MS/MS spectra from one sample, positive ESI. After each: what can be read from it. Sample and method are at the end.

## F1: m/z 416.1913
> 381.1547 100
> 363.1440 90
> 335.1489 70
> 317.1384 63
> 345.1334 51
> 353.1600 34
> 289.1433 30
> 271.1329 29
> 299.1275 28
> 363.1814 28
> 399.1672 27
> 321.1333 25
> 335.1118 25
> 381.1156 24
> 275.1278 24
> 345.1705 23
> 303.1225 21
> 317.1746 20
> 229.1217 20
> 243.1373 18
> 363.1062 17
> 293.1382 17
Likely formula C19H26O9 ([M+NH4]+, ion C19H30NO9+). Confidence 0.90. Observed at 291 s.
Peaks:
  m/z 381.1547 C19H25O8+
  m/z 363.1440 C19H23O7+
  m/z 353.1600 C18H25O7+
  m/z 345.1334 C19H21O6+
  m/z 335.1489 C18H23O6+
  m/z 335.1118 C17H19O7+
  m/z 321.1333 C17H21O6+
  m/z 317.1384 C18H21O5+
  m/z 303.1225 C17H19O5+
  m/z 299.1275 C18H19O4+
  m/z 293.1382 C16H21O5+
  m/z 289.1433 C17H21O4+
  m/z 275.1278 C16H19O4+
  m/z 271.1329 C17H19O3+
  m/z 243.1373 C16H19O2+

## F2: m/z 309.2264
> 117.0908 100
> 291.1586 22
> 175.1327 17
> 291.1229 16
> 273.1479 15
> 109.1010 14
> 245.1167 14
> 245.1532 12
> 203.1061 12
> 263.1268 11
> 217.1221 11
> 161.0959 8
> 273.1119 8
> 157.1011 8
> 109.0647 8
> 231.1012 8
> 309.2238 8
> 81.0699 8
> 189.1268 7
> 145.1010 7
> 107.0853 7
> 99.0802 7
Likely formula C15H32O6 ([M+H]+, ion C15H33O6+). This scan alone may not settle the call. Confidence 0.91. Observed at 327 s.
Peaks:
  m/z 309.2238 C15H33O6+ precursor
  m/z 175.1327 C9H19O3+
  m/z 161.0959 C11H13O+
  m/z 157.1011 C12H13+
  m/z 145.1010 C11H13+
  m/z 117.0908 C6H13O2+
  m/z 109.1010 C8H13+
  m/z 109.0647 C7H9O+
  m/z 107.0853 C8H11+
  m/z 99.0802 C6H11O+
  m/z 81.0699 C6H9+

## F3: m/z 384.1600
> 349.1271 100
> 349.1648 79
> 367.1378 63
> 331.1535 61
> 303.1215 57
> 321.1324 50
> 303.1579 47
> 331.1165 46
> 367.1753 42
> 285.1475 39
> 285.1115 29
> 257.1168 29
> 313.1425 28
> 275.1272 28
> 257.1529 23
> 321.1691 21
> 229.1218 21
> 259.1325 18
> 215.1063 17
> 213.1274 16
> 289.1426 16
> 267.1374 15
Reads as calcium adduct ion (CaC13H32N2O6S+). Confidence 0.72. Observed at 297 s.

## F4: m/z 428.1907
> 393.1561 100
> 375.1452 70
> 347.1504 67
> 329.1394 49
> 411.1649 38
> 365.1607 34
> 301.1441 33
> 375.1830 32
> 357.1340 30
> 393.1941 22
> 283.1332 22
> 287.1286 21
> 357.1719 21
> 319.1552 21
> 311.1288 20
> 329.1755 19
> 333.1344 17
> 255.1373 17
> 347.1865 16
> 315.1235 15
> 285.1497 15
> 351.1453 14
Ion formula C20H30NO9+; adduct and structure open. This scan alone may not settle the call. Observed at 309 s.

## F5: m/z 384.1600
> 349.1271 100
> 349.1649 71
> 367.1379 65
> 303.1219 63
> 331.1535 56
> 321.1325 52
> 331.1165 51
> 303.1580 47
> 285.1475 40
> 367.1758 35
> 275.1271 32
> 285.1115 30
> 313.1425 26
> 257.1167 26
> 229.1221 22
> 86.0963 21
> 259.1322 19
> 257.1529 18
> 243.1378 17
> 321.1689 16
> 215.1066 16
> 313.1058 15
Reads as calcium adduct ion (CaC13H32N2O6S+). Confidence 0.72. Observed at 288 s.

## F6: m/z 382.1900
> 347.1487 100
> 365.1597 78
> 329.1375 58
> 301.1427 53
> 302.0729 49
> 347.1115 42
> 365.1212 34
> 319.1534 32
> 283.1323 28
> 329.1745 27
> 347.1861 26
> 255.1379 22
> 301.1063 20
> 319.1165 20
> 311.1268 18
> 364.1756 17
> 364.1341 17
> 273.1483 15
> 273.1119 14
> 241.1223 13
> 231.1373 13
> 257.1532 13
Reads as metal adduct ion. Confidence 0.83. Observed at 284 s.

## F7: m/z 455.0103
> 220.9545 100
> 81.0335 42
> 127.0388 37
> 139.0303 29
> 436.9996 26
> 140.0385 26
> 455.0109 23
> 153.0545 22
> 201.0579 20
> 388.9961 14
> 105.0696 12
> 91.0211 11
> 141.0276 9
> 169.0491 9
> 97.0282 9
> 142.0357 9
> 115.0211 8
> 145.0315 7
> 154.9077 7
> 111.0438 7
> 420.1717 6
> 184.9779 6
Neutral losses: H2O to 436.9996. Low-mass fragments fit 153.0545 C8H9O3+, 127.0388 C6H7O3+, 111.0438 C6H7O2+, 105.0696 C8H9+, 97.0282 C5H5O2+, 81.0335 C5H5O+. Observed at 320 s.

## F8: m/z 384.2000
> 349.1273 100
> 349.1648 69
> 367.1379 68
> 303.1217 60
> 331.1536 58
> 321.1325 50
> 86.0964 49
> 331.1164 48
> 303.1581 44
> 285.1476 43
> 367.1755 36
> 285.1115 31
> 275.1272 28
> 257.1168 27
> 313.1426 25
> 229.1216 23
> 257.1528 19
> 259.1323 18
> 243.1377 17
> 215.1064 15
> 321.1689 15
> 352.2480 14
Ion formula C19H30NO7+; adduct and structure open. Confidence 1.00. Observed at 292 s.
Peaks:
  m/z 367.1755 C19H27O7+
  m/z 349.1648 C19H25O6+
  m/z 331.1536 C19H23O5+
  m/z 321.1689 C18H25O5+
  m/z 321.1325 C17H21O6+
  m/z 313.1426 C19H21O4+
  m/z 303.1581 C18H23O4+
  m/z 303.1217 C17H19O5+
  m/z 285.1476 C18H21O3+
  m/z 285.1115 C17H17O4+
  m/z 275.1272 C16H19O4+
  m/z 259.1323 C16H19O3+
  m/z 257.1528 C17H21O2+
  m/z 257.1168 C16H17O3+
  m/z 243.1377 C16H19O2+

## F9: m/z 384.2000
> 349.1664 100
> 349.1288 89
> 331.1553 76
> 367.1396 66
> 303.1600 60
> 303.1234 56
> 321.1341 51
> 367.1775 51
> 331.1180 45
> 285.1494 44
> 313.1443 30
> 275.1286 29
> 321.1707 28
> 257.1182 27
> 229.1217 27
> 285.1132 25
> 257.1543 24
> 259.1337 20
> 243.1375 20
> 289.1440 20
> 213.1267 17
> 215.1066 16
Likely formula C19H26O7 ([M+NH4]+, ion C19H30NO7+). Observed at 307 s.

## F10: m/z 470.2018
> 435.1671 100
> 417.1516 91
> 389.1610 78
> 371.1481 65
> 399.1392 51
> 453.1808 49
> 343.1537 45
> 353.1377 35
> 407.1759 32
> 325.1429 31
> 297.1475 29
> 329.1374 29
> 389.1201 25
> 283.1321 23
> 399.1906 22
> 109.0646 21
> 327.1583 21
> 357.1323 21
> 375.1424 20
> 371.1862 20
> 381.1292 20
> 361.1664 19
Likely formula C22H28O10 ([M+NH4]+, ion C22H32NO10+). Observed at 282 s.

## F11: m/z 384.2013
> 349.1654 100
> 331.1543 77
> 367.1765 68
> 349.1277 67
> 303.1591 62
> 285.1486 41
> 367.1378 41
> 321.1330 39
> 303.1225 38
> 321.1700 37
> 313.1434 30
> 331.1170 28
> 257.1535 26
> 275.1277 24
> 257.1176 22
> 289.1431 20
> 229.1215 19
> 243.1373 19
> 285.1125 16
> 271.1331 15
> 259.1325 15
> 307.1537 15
Likely formula C19H26O7 ([M+NH4]+, ion C19H30NO7+). Confidence 0.97. Observed at 328 s.
Peaks:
  m/z 331.1543 C19H23O5+
  m/z 321.1700 C18H25O5+
  m/z 321.1330 C17H21O6+
  m/z 313.1434 C19H21O4+
  m/z 307.1537 C17H23O5+
  m/z 303.1591 C18H23O4+
  m/z 303.1225 C17H19O5+
  m/z 289.1431 C17H21O4+
  m/z 285.1486 C18H21O3+
  m/z 285.1125 C17H17O4+
  m/z 275.1277 C16H19O4+
  m/z 271.1331 C17H19O3+
  m/z 259.1325 C16H19O3+
  m/z 257.1535 C17H21O2+
  m/z 257.1176 C16H17O3+
  m/z 243.1373 C16H19O2+

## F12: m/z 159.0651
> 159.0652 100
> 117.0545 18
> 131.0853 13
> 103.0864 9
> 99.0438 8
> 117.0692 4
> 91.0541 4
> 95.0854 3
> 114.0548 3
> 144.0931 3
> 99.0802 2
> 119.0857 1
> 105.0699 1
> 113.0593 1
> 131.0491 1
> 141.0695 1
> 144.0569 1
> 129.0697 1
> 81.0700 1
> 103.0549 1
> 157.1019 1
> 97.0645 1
Ion formula C7H11O4+; adduct and structure open. May be an in-source fragment. Observed at 298 s.

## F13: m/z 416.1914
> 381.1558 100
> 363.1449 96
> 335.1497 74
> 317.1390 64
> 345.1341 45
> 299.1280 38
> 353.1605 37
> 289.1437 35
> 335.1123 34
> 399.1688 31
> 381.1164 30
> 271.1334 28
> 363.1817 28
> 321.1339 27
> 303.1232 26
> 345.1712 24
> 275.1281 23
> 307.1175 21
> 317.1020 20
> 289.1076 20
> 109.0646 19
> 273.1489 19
Likely formula C19H26O9 ([M+NH4]+, ion C19H30NO9+). Observed at 285 s.

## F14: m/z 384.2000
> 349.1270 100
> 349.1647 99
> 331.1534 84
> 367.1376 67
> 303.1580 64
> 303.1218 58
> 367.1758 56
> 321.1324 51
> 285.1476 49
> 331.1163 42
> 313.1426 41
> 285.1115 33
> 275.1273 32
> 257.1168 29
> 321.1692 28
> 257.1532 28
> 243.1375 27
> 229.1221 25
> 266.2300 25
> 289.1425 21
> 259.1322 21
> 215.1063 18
Likely formula C19H26O7 ([M+NH4]+, ion C19H30NO7+). Confidence 0.99. Observed at 314 s.
Peaks:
  m/z 367.1758 C19H27O7+
  m/z 349.1647 C19H25O6+
  m/z 331.1534 C19H23O5+
  m/z 321.1692 C18H25O5+
  m/z 321.1324 C17H21O6+
  m/z 313.1426 C19H21O4+
  m/z 303.1580 C18H23O4+
  m/z 303.1218 C17H19O5+
  m/z 289.1425 C17H21O4+
  m/z 285.1476 C18H21O3+
  m/z 285.1115 C17H17O4+
  m/z 275.1273 C16H19O4+
  m/z 259.1322 C16H19O3+
  m/z 257.1532 C17H21O2+
  m/z 257.1168 C16H17O3+
  m/z 243.1375 C16H19O2+

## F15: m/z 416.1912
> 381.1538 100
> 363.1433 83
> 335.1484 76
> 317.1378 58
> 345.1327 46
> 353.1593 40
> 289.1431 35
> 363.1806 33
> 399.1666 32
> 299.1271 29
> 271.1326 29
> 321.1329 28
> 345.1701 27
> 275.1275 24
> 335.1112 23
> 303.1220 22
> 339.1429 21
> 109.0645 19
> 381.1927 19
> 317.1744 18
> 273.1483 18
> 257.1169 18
Likely formula C19H26O9 ([M+NH4]+, ion C19H30NO9+). Confidence 0.89. Observed at 300 s.
Peaks:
  m/z 381.1538 C19H25O8+
  m/z 363.1433 C19H23O7+
  m/z 353.1593 C18H25O7+
  m/z 345.1327 C19H21O6+
  m/z 339.1429 C17H23O7+
  m/z 335.1484 C18H23O6+
  m/z 335.1112 C17H19O7+
  m/z 321.1329 C17H21O6+
  m/z 317.1378 C18H21O5+
  m/z 303.1220 C17H19O5+
  m/z 299.1271 C18H19O4+
  m/z 289.1431 C17H21O4+
  m/z 275.1275 C16H19O4+
  m/z 273.1483 C17H21O3+
  m/z 271.1326 C17H19O3+
  m/z 257.1169 C16H17O3+
  m/z 109.0645 C7H9O+

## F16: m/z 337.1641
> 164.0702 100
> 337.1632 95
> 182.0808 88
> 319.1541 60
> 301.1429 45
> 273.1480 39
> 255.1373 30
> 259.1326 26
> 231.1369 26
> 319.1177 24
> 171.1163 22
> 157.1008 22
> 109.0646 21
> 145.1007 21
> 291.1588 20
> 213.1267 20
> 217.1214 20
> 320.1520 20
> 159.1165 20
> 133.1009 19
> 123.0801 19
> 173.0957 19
Likely formula C18H24O6 ([M+H]+, ion C18H25O6+). Confidence 0.92. Observed at 318 s.
Peaks:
  m/z 337.1632 C18H25O6+ precursor
  m/z 319.1541 C18H23O5+
  m/z 301.1429 C18H21O4+
  m/z 291.1588 C17H23O4+
  m/z 273.1480 C17H21O3+
  m/z 259.1326 C16H19O3+
  m/z 255.1373 C17H19O2+
  m/z 231.1369 C15H19O2+
  m/z 217.1214 C14H17O2+
  m/z 213.1267 C15H17O+
  m/z 173.0957 C12H13O+
  m/z 171.1163 C13H15+
  m/z 159.1165 C12H15+
  m/z 157.1008 C12H13+
  m/z 145.1007 C11H13+
  m/z 133.1009 C10H13+
  m/z 123.0801 C8H11O+
  m/z 109.0646 C7H9O+

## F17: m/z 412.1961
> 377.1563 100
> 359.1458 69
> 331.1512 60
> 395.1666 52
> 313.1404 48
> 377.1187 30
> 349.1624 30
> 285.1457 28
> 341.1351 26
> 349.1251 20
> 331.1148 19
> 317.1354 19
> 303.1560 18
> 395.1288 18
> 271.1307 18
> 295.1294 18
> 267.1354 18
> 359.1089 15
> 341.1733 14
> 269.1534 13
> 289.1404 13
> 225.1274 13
Ion formula C20H30NO8+; adduct and structure open. This scan alone may not settle the call. Observed at 306 s.

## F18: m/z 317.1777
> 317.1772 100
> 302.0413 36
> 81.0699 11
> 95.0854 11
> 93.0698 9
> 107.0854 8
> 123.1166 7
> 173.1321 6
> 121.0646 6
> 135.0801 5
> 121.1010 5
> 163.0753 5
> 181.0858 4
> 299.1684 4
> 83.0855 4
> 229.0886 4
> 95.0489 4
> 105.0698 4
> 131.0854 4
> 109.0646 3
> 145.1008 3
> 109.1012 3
Low-mass fragments fit 173.1321 C13H17+, 145.1008 C11H13+, 131.0854 C10H11+, 123.1166 C9H15+, 121.1010 C9H13+, 109.1012 C8H13+, 109.0646 C7H9O+, 107.0854 C8H11+, 105.0698 C8H9+, 95.0854 C7H11+, 95.0489 C6H7O+, 93.0698 C7H9+, 83.0855 C6H11+, 81.0699 C6H9+. Observed at 287 s.

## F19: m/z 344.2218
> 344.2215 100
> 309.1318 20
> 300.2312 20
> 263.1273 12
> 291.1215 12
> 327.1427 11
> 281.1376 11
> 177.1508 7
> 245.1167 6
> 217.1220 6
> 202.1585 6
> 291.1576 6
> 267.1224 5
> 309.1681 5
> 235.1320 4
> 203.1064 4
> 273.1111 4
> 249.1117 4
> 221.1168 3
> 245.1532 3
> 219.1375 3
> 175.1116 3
Ion formula C21H30NO3+; adduct and structure open. Confidence 0.94. Observed at 311 s.
Peaks:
  m/z 344.2215 C21H30NO3+ precursor
  m/z 300.2312 C20H30NO+
  m/z 245.1532 C16H21O2+
  m/z 245.1167 C15H17O3+
  m/z 235.1320 C14H19O3+
  m/z 221.1168 C13H17O3+
  m/z 219.1375 C14H19O2+
  m/z 217.1220 C14H17O2+
  m/z 203.1064 C13H15O2+
  m/z 202.1585 C14H20N+
  m/z 177.1508 C12H19N+•
  m/z 175.1116 C12H15O+

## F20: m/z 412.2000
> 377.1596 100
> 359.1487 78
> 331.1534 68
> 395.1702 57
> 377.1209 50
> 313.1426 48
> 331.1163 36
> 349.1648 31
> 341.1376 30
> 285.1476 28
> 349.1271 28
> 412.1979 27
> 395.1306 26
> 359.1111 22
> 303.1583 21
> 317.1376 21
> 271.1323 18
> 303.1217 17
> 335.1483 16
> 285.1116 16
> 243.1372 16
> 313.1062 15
Unknown. Observed at 294 s.

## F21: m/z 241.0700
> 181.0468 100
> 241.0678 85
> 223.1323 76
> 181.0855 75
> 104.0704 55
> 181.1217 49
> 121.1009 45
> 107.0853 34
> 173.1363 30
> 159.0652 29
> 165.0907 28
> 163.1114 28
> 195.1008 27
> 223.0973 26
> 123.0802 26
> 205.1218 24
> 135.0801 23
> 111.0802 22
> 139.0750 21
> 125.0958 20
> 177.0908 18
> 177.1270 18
Best ion formula, uncertain: C9H14NaO6+. Observed at 296 s.

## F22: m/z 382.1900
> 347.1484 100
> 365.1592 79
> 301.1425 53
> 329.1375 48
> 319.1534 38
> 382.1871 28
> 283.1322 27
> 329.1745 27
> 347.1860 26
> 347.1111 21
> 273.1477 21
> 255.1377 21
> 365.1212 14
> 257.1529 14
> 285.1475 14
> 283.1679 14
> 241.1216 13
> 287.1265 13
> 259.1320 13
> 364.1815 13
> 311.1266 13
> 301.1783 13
Reads as metal adduct ion. Confidence 0.83. Observed at 324 s.
